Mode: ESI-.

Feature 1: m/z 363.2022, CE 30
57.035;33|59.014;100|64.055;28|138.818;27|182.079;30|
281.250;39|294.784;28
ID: Composition C17H31O8-; not identified further. This scan alone may not settle the call. Retention 318 s.
Peaks: 57.035 = C3H5O-; 59.014 = C2H3O2-

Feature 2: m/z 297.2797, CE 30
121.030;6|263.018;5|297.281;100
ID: Ion formula probably C19H37O2-. This scan alone may not settle the call. The spectrum may be mixed. Retention 319 s.

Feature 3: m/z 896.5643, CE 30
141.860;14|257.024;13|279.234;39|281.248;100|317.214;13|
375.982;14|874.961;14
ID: Ion formula probably C48H83NO12P-. This scan alone may not settle the call. Retention 319 s.
Peaks: 279.234 = C18H31O2-; 281.248 = C18H33O2-; 317.214 = C23H27N-•

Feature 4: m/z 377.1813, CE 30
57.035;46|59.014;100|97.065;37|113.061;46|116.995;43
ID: Ion formula probably C17H29O9-. The spectrum may be mixed. Retention 318 s.
Peaks: 57.035 = C3H5O-; 59.014 = C2H3O2-; 97.065 = C6H9O-; 113.061 = C6H9O2-

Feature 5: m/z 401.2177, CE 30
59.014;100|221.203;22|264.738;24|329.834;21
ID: Ion formula probably C20H33O8-. The spectrum may be mixed. Retention 319 s.
Peaks: 59.014 = C2H3O2-

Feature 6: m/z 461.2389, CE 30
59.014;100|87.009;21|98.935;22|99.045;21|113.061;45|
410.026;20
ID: Ion formula probably C22H37O10-. Retention 319 s.
Peaks: 59.014 = C2H3O2-; 87.009 = C3H3O3-; 99.045 = C5H7O2-; 113.061 = C6H9O2-

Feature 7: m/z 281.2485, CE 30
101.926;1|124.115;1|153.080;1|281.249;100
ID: Ion formula probably C18H33O2-. This scan alone may not settle the call. Retention 319 s.

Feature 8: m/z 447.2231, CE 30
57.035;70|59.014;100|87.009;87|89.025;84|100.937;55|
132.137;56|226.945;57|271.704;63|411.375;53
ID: Ion formula probably C21H35O10-. Retention 319 s.
Peaks: 57.035 = C3H5O-; 59.014 = C2H3O2-; 87.009 = C3H3O3-; 89.025 = C3H5O3-

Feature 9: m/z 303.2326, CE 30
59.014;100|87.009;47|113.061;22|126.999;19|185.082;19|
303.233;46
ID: Ion formula probably C20H31O2-. Possibly formed in the source. The spectrum may be mixed. Retention 318 s.
Peaks: 59.014 = C2H3O2-; 113.061 = C6H9O2-; 303.233 = C20H31O2- precursor

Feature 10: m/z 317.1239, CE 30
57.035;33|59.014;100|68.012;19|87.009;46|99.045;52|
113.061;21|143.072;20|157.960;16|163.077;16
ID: Ion formula probably C14H21O8-. The spectrum may be mixed. Retention 319 s.
Peaks: 57.035 = C3H5O-; 59.014 = C2H3O2-; 87.009 = C3H3O3-; 99.045 = C5H7O2-; 113.061 = C6H9O2-; 143.072 = C7H11O3-; 163.077 = C10H11O2-

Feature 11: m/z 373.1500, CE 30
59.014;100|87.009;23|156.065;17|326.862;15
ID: Ion formula probably C17H25O9-. The spectrum may be mixed. Retention 319 s.
Peaks: 59.014 = C2H3O2-; 87.009 = C3H3O3-

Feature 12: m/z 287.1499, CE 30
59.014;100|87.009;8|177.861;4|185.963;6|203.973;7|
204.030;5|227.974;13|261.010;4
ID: Ion formula probably C14H23O6-. The spectrum may be mixed. Retention 320 s.
Peaks: 59.014 = C2H3O2-; 87.009 = C3H3O3-

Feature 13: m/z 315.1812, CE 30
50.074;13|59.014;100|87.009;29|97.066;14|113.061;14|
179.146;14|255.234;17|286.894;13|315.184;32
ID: Ion formula probably C16H27O6-. The spectrum may be mixed. Retention 319 s.
Peaks: 59.014 = C2H3O2-; 87.009 = C3H3O3-; 97.066 = C6H9O-; 113.061 = C6H9O2-; 315.184 = C16H27O6- precursor

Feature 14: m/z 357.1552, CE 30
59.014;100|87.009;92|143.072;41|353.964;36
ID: Ion formula probably C17H25O8-. The spectrum may be mixed. Retention 319 s.
Peaks: 59.014 = C2H3O2-; 87.009 = C3H3O3-; 143.072 = C7H11O3-

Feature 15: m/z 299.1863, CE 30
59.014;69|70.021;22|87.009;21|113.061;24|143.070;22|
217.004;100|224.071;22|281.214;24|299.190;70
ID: No formula scored well. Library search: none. The spectrum may be mixed. Retention 319 s.

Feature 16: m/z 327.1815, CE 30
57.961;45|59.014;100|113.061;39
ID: Ion formula probably C17H27O6-. This scan alone may not settle the call. The spectrum may be mixed. Retention 318 s.
Peaks: 59.014 = C2H3O2-; 113.061 = C6H9O2-

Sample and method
Sample origin: Caenorhabditis elegans
Acquired on: Thermo Orbitrap ID-X Tribrid
Preparation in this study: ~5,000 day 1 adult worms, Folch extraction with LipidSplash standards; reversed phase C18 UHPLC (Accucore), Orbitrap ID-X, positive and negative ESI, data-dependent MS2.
Sample metadata: method: negative mode lipidomics, C18; time: day 1 adult; genotype: osm-8(dr170) ptr-23(dr180) double mutant; medium: NGM plates with OP50, 51 mM NaCl; material: whole worms (day 1 adults)
Study: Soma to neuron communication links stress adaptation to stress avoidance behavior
